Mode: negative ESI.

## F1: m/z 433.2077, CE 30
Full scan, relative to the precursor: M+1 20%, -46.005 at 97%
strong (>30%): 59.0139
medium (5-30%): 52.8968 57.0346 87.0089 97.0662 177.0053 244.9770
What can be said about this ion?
Ion formula C20H33O10-; adduct and structure open. A better scan would help confirm this. Estimated probability 0.93. Retention 4.6 min.
Annotated peaks: 97.0662 C6H9O-; 87.0089 C3H3O3-; 59.0139 C2H3O2-; 57.0346 C3H5O-

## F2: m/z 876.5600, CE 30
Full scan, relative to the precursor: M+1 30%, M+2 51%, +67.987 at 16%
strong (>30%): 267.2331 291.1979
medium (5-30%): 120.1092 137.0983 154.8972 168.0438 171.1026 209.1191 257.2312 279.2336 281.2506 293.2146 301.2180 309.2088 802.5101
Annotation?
Tentative composition C45H83NO13P-. Estimated probability 0.63. Retention 4.6 min.
Annotated peaks: 301.2180 C20H29O2-; 293.2146 C21H27N-•; 279.2336 C18H31O2-; 267.2331 C17H31O2-; 209.1191 C12H17O3-; 171.1026 C9H15O3-; 168.0438 C4H11NO4P-

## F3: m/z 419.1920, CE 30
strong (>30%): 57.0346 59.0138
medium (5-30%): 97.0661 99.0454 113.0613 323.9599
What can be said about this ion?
Ion formula C19H31O10-; adduct and structure open. A better scan would help confirm this. Estimated probability 0.95. The spectrum may be mixed. Retention 4.6 min.
Annotated peaks: 113.0613 C6H9O2-; 99.0454 C5H7O2-; 97.0661 C6H9O-; 59.0138 C2H3O2-; 57.0346 C3H5O-

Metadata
Organism or sample type: Caenorhabditis elegans
Acquired on: Thermo Orbitrap ID-X Tribrid
Material: whole worms (day 1 adults)
Method: negative mode lipidomics, C18
Genotype: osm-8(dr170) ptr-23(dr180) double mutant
Time: day 1 adult
Medium: NGM plates with OP50, 51 mM NaCl
Run details: sample source: C.Elegans tissue
Title: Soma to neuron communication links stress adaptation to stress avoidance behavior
